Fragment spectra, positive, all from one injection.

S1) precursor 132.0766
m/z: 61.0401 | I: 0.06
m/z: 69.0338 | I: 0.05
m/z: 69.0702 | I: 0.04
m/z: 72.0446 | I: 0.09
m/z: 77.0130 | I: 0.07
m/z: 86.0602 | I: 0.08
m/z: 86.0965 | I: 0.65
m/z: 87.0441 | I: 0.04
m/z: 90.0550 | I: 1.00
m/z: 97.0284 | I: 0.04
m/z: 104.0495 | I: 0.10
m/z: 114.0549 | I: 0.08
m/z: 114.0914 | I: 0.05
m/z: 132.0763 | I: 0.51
[M+H]+ of C4H9N3O2; probably Creatine, CN(CC(=O)O)C(=N)N or a near isomer. Retention time: 1.0 min.
Candidates for C4H9N3O2 [M+H]+, with the chance of each: Creatine, CN(CC(=O)O)C(=N)N 45% | something else 55%
Fragment ions: 72.0446 = C3H6NO+ (CH4N2O lost) | 90.0550 = C3H8NO2+ (CH2N2 lost) | 132.0763 = precursor

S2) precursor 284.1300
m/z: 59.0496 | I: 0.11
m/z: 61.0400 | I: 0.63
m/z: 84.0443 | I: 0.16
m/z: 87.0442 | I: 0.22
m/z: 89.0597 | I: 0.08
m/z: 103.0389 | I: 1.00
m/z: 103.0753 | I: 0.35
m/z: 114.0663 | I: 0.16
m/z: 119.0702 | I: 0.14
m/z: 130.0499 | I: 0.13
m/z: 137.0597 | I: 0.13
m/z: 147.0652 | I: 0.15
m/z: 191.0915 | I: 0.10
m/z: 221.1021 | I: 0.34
Fragments with one fitting formula: 130.0499 C5H8NO3+, 119.0702 C5H11O3+, 103.0753 C5H11O2+, 103.0389 C4H7O3+, 89.0597 C4H9O2+, 87.0442 C4H7O2+, 84.0443 C4H6NO+, 59.0496 C3H7O+. Possible markers: 84.0443 (glutamate or glutamine fragment). Formula: undetermined. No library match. Retention time: 0.9 min.

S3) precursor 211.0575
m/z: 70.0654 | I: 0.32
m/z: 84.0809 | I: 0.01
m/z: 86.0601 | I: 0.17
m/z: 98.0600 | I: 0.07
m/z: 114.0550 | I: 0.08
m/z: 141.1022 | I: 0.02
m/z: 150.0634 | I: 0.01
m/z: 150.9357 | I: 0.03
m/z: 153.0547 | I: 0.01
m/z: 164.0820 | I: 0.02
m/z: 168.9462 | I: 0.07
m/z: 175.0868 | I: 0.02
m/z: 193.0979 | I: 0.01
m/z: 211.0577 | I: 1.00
Formula: undetermined. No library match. Retention time: 0.8 min.

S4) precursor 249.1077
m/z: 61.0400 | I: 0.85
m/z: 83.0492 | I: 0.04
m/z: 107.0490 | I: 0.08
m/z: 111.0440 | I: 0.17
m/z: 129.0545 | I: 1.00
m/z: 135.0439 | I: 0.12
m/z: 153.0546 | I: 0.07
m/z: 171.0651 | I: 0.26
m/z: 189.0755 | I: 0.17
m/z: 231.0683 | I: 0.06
C9H17N2O6+; most likely C9H16N2O6 as [M+H]+. No structure assigned. Retention time: 0.9 min.
Fragment ions: 107.0490 = C7H7O+ (C2H10N2O5 lost) | 111.0440 = C6H7O2+ (C3H10N2O4 lost) | 129.0545 = C6H9O3+ (C3H8N2O3 lost) | 135.0439 = C8H7O2+ (CH10N2O4 lost) | 153.0546 = C8H9O3+ (CH8N2O3 lost) | 171.0651 = C8H11O4+ (CH6N2O2 lost) | 189.0755 = C8H13O5+ (CH4N2O lost)

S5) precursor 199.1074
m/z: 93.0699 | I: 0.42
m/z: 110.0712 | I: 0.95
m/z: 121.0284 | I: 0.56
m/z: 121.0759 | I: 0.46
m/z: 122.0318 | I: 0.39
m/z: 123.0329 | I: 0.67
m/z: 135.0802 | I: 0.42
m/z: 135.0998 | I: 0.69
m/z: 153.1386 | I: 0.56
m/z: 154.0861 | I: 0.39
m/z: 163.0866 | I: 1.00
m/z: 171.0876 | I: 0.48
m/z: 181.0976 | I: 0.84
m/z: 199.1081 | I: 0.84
Composition C9H15N2O3+; not identified further. Retention time: 0.8 min.

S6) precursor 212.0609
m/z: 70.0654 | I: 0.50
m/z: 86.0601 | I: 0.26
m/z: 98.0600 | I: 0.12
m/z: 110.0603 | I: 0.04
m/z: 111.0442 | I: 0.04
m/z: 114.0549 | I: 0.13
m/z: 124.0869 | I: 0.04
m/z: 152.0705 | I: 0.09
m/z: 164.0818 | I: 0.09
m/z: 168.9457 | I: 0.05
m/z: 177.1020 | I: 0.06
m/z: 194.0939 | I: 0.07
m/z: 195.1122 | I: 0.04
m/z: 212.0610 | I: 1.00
Fragments with one fitting formula: 152.0705 C8H10NO2+, 124.0869 C6H10N3+, 70.0654 C4H8N+. Possible markers: 70.0654 (proline immonium). Tentative formulas, best first: C7H10N5OS+, score 0.08. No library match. Retention time: 0.9 min.

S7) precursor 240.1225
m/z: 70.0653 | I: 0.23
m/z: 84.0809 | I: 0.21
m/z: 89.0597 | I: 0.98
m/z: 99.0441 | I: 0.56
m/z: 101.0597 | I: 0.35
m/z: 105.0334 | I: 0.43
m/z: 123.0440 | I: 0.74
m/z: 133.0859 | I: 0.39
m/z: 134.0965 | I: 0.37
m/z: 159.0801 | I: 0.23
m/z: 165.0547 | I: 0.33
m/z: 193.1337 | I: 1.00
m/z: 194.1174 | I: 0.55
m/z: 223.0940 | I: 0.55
C12H18NO4+; most likely C12H17NO4 as [M+H]+. No structure assigned. Retention time: 0.8 min.
Candidates for C12H17NO4 [M+H]+, with the chance of each: CC(CO)NC(Cc1ccc(O)cc1)C(=O)O 29% | 3-(4-hydroxyphenyl)-2-(2-hydroxypropylamino)propanoic acid, CC(O)CNC(Cc1ccc(O)cc1)C(=O)O 7% | 2-amino-3-[4-(2-hydroxypropoxy)phenyl]propanoic acid, CC(O)COc1ccc(CC(N)C(=O)O)cc1 7% | something else 57%
Fragment ions: 70.0653 = C4H8N+ (C8H10O4 lost) | 84.0809 = C5H10N+ (C7H8O4 lost) | 89.0597 = C4H9O2+ (C8H9NO2 lost) | 99.0441 = C5H7O2+ (C7H11NO2 lost) | 101.0597 = C5H9O2+ (C7H9NO2 lost) | 105.0334 = C7H5O+ (C5H13NO3 lost) | 123.0440 = C7H7O2+ (C5H11NO2 lost) | 133.0859 = C6H13O3+ (C6H5NO lost) | 134.0965 = C9H12N+ (C3H6O4 lost) | 159.0801 = C11H11O+ (CH7NO3 lost) | 165.0547 = C9H9O3+ (C3H9NO lost) | 194.1174 = C11H16NO2+ (CH2O2 lost)

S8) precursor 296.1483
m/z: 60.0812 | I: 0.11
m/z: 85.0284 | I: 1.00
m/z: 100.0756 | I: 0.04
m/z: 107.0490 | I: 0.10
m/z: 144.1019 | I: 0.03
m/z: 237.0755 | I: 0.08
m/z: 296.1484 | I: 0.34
C15H22NO5+; most likely C15H21NO5 as [M+H]+. No structure assigned. Retention time: 0.8 min.
Candidates for C15H21NO5 [M+H]+, with the chance of each: 4-hydroxyphenylacetoylcarnitine, C[N+](C)(C)CC(CC(=O)[O-])OC(=O)Cc1ccc(O)cc1 26% | something else 74%
Fragment ions: 60.0812 = C3H10N+ | 85.0284 = C4H5O2+ | 100.0756 = C5H10NO+ (C10H12O4 lost) | 107.0490 = C7H7O+ (C8H15NO4 lost) | 237.0755 = C12H13O5+ (C3H9N lost) | 296.1484 = precursor

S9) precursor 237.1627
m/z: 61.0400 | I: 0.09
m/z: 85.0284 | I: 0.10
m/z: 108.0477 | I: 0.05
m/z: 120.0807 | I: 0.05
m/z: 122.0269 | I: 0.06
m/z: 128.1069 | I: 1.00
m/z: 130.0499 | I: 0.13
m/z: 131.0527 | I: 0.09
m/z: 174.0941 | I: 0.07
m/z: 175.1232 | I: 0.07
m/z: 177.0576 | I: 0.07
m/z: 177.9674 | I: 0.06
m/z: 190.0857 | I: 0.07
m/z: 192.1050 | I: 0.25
Losses from the precursor: C2H7N to 192.1050. Tentative formulas, best first: C10H25N2O2S+, score 0.16. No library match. Retention time: 0.9 min.

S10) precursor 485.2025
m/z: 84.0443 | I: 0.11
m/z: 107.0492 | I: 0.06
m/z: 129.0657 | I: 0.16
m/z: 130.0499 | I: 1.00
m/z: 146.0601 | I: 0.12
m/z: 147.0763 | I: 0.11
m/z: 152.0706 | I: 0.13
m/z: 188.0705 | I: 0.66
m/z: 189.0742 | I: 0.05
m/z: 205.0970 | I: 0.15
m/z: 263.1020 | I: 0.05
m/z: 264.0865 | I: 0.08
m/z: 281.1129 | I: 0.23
C24H29N4O7+; most likely C24H28N4O7 as [M+H]+. No structure assigned. Retention time: 0.8 min.
Fragment ions: 84.0443 = C4H6NO+ | 107.0492 = C7H7O+ | 129.0657 = C5H9N2O2+ | 130.0499 = C5H8NO3+ | 146.0601 = C9H8NO+ | 147.0763 = C5H11N2O3+ | 152.0706 = C8H10NO2+ | 188.0705 = C11H10NO2+ | 205.0970 = C11H13N2O2+ | 263.1020 = C13H15N2O4+ | 264.0865 = C13H14NO5+ | 281.1129 = C13H17N2O5+

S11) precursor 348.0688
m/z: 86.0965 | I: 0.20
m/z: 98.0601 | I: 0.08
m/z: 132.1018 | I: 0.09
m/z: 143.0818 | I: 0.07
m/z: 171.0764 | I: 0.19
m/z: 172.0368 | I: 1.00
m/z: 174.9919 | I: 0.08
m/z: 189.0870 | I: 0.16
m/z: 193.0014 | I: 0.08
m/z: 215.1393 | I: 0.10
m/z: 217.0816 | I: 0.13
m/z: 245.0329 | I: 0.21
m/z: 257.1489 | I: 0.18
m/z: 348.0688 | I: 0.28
C14H15NNaO8+; most likely C14H15NO8 as [M+Na]+. No structure assigned. This scan alone may not settle the call. Retention time: 0.8 min.
Candidates for C14H15NO8 [M+Na]+, with the chance of each: Dihyroxy-1H-indole glucuronide I, O=C(O)C1OC(Oc2cc3[nH]ccc3cc2O)C(O)C(O)C1O 6% | O=C1Nc2ccccc2C1OC1OC(C(=O)O)C(O)C(O)C1O (in silico) 4% | something else 90%
Fragment ions: 98.0601 = C5H8NO+ | 172.0368 = C8H7NNaO2+ (C6H8O6 lost) | 245.0329 = C12H7NO5+• | 348.0688 = precursor

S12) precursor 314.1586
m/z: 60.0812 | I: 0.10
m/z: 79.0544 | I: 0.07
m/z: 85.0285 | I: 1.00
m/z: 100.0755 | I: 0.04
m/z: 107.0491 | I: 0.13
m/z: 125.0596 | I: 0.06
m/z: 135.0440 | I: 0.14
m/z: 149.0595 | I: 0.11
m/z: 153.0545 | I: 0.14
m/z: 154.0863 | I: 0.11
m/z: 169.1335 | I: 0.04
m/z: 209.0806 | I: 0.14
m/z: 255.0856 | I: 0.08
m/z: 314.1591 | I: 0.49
C15H24NO6+; most likely C15H23NO6 as [M+H]+. No structure assigned. Retention time: 1.0 min.
Fragment ions: 60.0812 = C3H10N+ | 79.0544 = C6H7+ | 85.0285 = C4H5O2+ | 100.0755 = C5H10NO+ | 107.0491 = C7H7O+ | 125.0596 = C7H9O2+ (C8H15NO4 lost) | 135.0440 = C8H7O2+ (C7H17NO4 lost) | 149.0595 = C9H9O2+ (C6H15NO4 lost) | 153.0545 = C8H9O3+ (C7H15NO3 lost) | 154.0863 = C8H12NO2+ (C7H12O4 lost) | 209.0806 = C11H13O4+ (C4H11NO2 lost) | 255.0856 = C12H15O6+ (C3H9N lost) | 314.1591 = precursor

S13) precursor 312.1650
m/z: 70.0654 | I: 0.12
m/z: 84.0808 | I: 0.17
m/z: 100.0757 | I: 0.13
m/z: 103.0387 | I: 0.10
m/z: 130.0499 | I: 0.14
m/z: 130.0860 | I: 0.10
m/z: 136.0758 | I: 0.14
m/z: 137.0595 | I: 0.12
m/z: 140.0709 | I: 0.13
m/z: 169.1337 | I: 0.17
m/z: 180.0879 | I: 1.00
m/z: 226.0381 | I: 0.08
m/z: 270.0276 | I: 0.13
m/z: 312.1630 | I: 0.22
Ion formula probably C12H26NO8+. This scan alone may not settle the call. Retention time: 0.9 min.

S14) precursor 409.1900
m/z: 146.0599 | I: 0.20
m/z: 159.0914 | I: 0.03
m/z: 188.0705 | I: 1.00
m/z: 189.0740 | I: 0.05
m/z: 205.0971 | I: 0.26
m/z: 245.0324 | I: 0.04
Tentative formulas, best first: C19H29N4O4S+, score 0.25. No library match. Retention time: 0.9 min.

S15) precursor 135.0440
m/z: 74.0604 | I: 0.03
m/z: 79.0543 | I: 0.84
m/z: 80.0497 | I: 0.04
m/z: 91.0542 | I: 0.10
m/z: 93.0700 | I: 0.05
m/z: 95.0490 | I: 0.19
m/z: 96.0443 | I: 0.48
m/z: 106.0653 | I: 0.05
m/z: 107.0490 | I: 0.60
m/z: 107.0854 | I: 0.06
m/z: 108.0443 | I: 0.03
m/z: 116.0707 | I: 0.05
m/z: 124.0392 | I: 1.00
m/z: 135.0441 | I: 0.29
Composition C8H7O2+; not identified further. May be an in-source fragment. Retention time: 0.8 min.
Fragment ions: 79.0543 = C6H7+ (C2O2 lost) | 91.0542 = C7H7+ (CO2 lost) | 107.0490 = C7H7O+ (CO lost) | 135.0441 = precursor

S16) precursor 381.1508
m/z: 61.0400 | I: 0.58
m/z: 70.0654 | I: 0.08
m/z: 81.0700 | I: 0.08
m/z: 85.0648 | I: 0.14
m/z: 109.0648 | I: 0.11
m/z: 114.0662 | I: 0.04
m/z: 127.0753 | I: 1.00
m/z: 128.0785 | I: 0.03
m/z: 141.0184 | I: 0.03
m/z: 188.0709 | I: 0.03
Fragments with one fitting formula: 127.0753 C7H11O2+, 109.0648 C7H9O+, 85.0648 C5H9O+, 81.0700 C6H9+, 70.0654 C4H8N+. Tentative formulas, best first: C15H29N2O5S2+, score 0.23. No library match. Retention time: 1.0 min.

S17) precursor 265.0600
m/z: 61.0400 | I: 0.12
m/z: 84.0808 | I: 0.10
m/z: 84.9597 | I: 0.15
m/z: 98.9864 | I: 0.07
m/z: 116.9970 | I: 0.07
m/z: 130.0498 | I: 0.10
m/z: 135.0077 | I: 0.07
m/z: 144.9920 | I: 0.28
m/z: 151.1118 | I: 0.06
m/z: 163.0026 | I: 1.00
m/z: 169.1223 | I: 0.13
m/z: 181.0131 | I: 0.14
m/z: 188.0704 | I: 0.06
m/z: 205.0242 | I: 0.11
Fragments with one fitting formula: 130.0498 C5H8NO3+, 84.0808 C5H10N+. Formula: undetermined. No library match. Retention time: 1.0 min.

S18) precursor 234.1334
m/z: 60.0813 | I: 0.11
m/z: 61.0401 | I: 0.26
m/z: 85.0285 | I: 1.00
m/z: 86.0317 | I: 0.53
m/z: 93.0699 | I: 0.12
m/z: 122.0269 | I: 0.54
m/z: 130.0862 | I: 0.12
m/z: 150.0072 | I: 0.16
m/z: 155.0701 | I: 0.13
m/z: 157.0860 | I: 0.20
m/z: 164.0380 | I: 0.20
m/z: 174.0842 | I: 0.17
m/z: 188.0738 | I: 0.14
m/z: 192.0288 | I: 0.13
Composition C10H20NO5+; not identified further. This scan alone may not settle the call. Retention time: 0.9 min.

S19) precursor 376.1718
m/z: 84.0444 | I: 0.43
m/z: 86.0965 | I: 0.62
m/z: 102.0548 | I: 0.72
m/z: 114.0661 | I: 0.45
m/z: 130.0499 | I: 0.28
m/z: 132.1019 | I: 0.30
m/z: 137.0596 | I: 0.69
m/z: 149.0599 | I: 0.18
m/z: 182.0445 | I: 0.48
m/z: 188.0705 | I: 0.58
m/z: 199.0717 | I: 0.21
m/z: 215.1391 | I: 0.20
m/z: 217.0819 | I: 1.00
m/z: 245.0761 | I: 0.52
Tentatively Leu-Asp-Glu, CC(C)CC(N)C(=O)NC(CC(=O)O)C(=O)NC(CCC(=O)O)C(=O)O or a related isomer (C15H25N3O8, [M+H]+). Retention time: 0.9 min.
Fragment ions: 84.0444 = C4H6NO+ | 86.0965 = C5H12N+ | 102.0548 = C4H8NO2+ | 114.0661 = C4H8N3O+ | 130.0499 = C5H8NO3+ | 132.1019 = C6H14NO2+ | 137.0596 = C8H9O2+ | 149.0599 = C9H9O2+ | 182.0445 = C8H8NO4+ (C7H18N2O4 lost) | 188.0705 = C11H10NO2+ (C4H16N2O6 lost) | 199.0717 = C8H11N2O4+ (C7H15NO4 lost) | 215.1391 = C10H19N2O3+ (C5H7NO5 lost) | 217.0819 = C8H13N2O5+ (C7H13NO3 lost) | 245.0761 = C9H13N2O6+ (C6H13NO2 lost)

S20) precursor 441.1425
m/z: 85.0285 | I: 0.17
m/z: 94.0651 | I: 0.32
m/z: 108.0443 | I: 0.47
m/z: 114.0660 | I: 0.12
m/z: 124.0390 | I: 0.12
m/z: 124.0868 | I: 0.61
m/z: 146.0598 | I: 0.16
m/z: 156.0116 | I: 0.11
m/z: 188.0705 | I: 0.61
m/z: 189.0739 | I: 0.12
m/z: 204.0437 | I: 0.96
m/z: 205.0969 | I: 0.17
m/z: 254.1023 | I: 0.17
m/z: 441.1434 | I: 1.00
[M+H]+ of C18H24N4O7S, probably Cc1cc(C)nc(NS(=O)(=O)c2ccc(NC3OC(CO)C(O)C(O)C3O)cc2)n1. Class: Benzene and substituted derivatives. Retention time: 0.9 min.
Candidates for C18H24N4O7S [M+H]+, with the chance of each: Cc1cc(C)nc(NS(=O)(=O)c2ccc(NC3OC(CO)C(O)C(O)C3O)cc2)n1 75% | something else 25%
Fragment ions: 85.0285 = C4H5O2+ | 94.0651 = C6H8N+ | 108.0443 = C6H6NO+ | 114.0660 = C4H8N3O+ | 124.0390 = C6H6NO2+ | 124.0868 = C6H10N3+ (*Nc1nc(C)cc(C)n1) | 146.0598 = C9H8NO+ | 156.0116 = C6H6NO2S+ | 188.0705 = C11H10NO2+ | 205.0969 = C11H13N2O2+ | 254.1023 = C12H16NO5+ (*c1ccc(NC2OC(CO)C(O)C(O)C2O)cc1) | 441.1434 = precursor

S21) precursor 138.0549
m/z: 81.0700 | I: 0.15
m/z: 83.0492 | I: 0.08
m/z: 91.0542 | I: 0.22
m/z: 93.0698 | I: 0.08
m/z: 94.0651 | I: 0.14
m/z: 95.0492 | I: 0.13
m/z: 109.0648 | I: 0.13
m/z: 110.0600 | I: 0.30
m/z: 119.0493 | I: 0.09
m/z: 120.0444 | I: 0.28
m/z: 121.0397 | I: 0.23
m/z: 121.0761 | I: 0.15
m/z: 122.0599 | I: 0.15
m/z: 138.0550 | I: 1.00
Composition C7H8NO2+; not identified further. Retention time: 0.9 min.

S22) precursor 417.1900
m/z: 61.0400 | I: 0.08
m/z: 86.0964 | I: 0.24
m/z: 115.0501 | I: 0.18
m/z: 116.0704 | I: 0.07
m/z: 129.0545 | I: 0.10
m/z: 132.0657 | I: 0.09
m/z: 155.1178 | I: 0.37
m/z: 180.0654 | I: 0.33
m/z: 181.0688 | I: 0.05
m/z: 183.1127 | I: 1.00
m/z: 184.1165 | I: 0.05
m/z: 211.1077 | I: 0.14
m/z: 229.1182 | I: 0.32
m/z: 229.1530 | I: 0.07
Fragments with one fitting formula: 155.1178 C8H15N2O+, 132.0657 C5H10NO3+, 129.0545 C6H9O3+, 116.0704 C5H10NO2+, 115.0501 C4H7N2O2+, 86.0964 C5H12N+. Possible markers: 86.0964 (leucine or isoleucine immonium). Formula: undetermined. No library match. Retention time: 0.9 min.

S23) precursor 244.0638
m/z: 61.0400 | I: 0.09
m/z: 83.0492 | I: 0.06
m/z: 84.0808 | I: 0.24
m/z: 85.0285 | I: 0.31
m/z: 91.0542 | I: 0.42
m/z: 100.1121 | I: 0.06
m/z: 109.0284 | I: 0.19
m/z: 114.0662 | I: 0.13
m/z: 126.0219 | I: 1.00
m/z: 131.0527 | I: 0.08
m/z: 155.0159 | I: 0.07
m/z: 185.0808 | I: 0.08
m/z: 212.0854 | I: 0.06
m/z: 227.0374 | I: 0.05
[M+H]+ of C10H13NO4S; best candidate, uncertain: phenylacetyltaurine, O=C(Cc1ccccc1)NCCS(=O)(=O)O. Retention time: 1.0 min.
Candidates for C10H13NO4S [M+H]+, with the chance of each: phenylacetyltaurine, O=C(Cc1ccccc1)NCCS(=O)(=O)O 57% | something else 43%
Fragment ions: 83.0492 = C5H7O+ (C5H7NO3S lost) | 84.0808 = C5H10N+ (C5H4O4S lost) | 85.0285 = C4H5O2+ (C6H9NO2S lost) | 91.0542 = C7H7+ (C3H7NO4S lost) | 109.0284 = C6H5O2+ (C4H9NO2S lost) | 126.0219 = C2H8NO3S+ (C8H6O lost) | 131.0527 = C6H11OS+ (C4H3NO3 lost) | 155.0159 = C7H7O2S+ (C3H7NO2 lost) | 185.0808 = C9H13O4+ (CHNS lost) | 227.0374 = C10H11O4S+ (NH3 lost)

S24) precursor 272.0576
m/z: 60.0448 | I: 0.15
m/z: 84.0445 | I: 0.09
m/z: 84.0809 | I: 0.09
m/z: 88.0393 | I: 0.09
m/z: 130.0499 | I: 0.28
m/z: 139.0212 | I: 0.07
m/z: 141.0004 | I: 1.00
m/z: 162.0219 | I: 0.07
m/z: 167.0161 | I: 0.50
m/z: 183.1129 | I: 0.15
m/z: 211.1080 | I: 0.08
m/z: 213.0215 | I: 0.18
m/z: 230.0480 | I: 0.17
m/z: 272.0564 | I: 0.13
Ion formula probably C9H15NNaO5S+. This scan alone may not settle the call. Retention time: 0.9 min.
Fragment ions: 60.0448 = C2H6NO+ | 84.0445 = C4H6NO+ (C5H9NaO4S lost) | 84.0809 = C5H10N+ (C4H5NaO5S lost) | 88.0393 = C3H6NO2+ (C6H9NaO3S lost) | 130.0499 = C5H8NO3+ (C4H7NaO2S lost) | 139.0212 = C7H7OS+ (C2H8NNaO4 lost) | 141.0004 = C6H5O2S+ (C3H10NNaO3 lost) | 162.0219 = C5H8NO3S+ (C4H7NaO2 lost) | 167.0161 = C8H7O2S+ (CH8NNaO3 lost) | 213.0215 = C9H9O4S+ (H6NNaO lost) | 230.0480 = C9H12NO4S+ (H3NaO lost) | 272.0564 = precursor

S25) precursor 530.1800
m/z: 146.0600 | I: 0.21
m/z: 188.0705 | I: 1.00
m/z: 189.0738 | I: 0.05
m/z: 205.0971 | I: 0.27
Tentative formulas, best first: C22H32N3O10S+, score 0.18. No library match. Retention time: 0.8 min.

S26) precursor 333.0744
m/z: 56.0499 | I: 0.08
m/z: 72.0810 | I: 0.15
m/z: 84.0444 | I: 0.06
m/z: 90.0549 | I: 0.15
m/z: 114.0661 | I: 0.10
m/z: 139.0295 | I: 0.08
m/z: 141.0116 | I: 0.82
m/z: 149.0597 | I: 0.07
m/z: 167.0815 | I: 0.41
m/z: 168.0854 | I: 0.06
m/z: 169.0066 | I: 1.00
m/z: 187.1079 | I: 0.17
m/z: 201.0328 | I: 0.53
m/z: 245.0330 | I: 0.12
Tentatively COC(=O)Cc1cn(C2OC(CO)C(O)C2O)c(=S)[nH]c1=O or a related isomer (C12H16N2O7S, [M+H]+). Class: Pyrimidine nucleosides. Retention time: 0.9 min.
Candidates, with the chance of each: COC(=O)Cc1cn(C2OC(CO)C(O)C2O)c(=S)[nH]c1=O as [M+H]+ 38% | COC(=O)Cc1cn(C2OC(CO)C(O)C2O)c(=O)[nH]c1=S as [M+H]+ 7% | COC(=O)CSc1[nH]c(=O)cc[n+]1C1OC(CO)C(O)C1O as [M+H]+ 4% | something else 51%
Fragment ions: 56.0499 = C3H6N+ | 72.0810 = C4H10N+ | 84.0444 = C4H6NO+ | 90.0549 = C3H8NO2+ | 141.0116 = C5H5N2OS+ (C7H12O6 lost) | 149.0597 = C9H9O2+ (C3H8N2O5S lost) | 167.0815 = C8H11N2O2+ (C4H6O5S lost) | 169.0066 = C6H5N2O2S+ (C6H12O5 lost) | 187.1079 = C8H15N2O3+ (C4H2O4S lost) | 201.0328 = C7H9N2O3S+ (C5H8O4 lost)

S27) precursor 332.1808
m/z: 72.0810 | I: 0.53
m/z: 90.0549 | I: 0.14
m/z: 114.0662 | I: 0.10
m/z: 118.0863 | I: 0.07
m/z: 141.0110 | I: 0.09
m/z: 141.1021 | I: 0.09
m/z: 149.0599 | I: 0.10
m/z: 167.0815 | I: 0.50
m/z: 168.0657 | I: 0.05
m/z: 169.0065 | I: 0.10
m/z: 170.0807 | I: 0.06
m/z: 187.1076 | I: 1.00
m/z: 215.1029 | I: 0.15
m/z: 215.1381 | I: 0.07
Tentatively Asp-Val-Val, CC(C)C(NC(=O)C(NC(=O)C(N)CC(=O)O)C(C)C)C(=O)O or a related isomer (C14H25N3O6, [M+H]+). Retention time: 1.0 min.
Candidates for C14H25N3O6 [M+H]+, with the chance of each: Asp-Val-Val, CC(C)C(NC(=O)C(NC(=O)C(N)CC(=O)O)C(C)C)C(=O)O 16% | Val-Asp-Val, CC(C)C(N)C(=O)NC(CC(=O)O)C(=O)NC(C(=O)O)C(C)C 3% | something else 81%
Fragment ions: 72.0810 = C4H10N+ | 90.0549 = C3H8NO2+ | 114.0662 = C4H8N3O+ | 118.0863 = C5H12NO2+ | 141.1021 = C7H13N2O+ (C7H13NO5 lost) | 149.0599 = C9H9O2+ (C5H17N3O4 lost) | 167.0815 = C8H11N2O2+ (C6H15NO4 lost) | 168.0657 = C8H10NO3+ (C6H16N2O3 lost) | 170.0807 = C8H12NO3+ (C6H14N2O3 lost) | 187.1076 = C8H15N2O3+ (C6H11NO3 lost) | 215.1029 = C9H15N2O4+ (C5H11NO2 lost) | 215.1381 = C10H19N2O3+ (C4H7NO3 lost)

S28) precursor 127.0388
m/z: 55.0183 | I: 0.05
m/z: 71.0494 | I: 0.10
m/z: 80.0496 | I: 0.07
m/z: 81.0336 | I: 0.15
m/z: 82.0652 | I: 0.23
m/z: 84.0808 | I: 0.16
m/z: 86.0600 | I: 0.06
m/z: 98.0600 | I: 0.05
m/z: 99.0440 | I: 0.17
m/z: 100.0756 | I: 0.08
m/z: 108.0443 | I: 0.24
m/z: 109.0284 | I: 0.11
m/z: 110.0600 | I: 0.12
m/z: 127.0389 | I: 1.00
Losses from the precursor: H2O to 109.0284, CO to 99.0440, CH2O2 to 81.0336. Fragments with one fitting formula: 109.0284 C6H5O2+, 99.0440 C5H7O2+, 81.0336 C5H5O+, 71.0494 C4H7O+, 55.0183 C3H3O+. Formula: undetermined. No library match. Retention time: 0.8 min.

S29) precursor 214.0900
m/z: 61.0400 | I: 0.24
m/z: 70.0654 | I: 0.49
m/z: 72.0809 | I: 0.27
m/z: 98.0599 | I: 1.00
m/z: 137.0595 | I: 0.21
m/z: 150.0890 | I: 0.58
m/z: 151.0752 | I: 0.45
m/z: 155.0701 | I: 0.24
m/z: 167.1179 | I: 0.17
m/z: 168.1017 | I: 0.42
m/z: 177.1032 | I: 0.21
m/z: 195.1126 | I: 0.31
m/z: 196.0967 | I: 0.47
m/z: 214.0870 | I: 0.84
Fragments with one fitting formula: 72.0809 C4H10N+, 70.0654 C4H8N+. Possible markers: 70.0654 (proline immonium). Formula: undetermined. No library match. Retention time: 0.9 min.

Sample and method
Organism: Homo sapiens
Acquired on: Q Exactive
Preparation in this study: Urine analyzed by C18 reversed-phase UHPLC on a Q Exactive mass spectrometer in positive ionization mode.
Run details: method: C18 RP-UHPLC positive mode, Q Exactive; clinical group: type 1 diabetes; material: urine
Title: SEED Grants - - Urine
